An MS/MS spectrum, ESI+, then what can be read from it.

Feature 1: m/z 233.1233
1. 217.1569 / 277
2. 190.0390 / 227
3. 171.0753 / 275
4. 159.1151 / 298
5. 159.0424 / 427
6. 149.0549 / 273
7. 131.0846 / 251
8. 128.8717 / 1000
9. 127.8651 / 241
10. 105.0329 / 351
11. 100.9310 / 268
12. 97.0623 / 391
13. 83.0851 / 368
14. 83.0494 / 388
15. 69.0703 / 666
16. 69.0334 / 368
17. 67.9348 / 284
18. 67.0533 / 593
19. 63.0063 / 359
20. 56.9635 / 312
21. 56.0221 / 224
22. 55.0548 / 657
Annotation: No formula scored well. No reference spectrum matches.

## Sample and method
Organism or sample type: Homo sapiens
Instrument: 6545 Q-TOF LC/MS
Study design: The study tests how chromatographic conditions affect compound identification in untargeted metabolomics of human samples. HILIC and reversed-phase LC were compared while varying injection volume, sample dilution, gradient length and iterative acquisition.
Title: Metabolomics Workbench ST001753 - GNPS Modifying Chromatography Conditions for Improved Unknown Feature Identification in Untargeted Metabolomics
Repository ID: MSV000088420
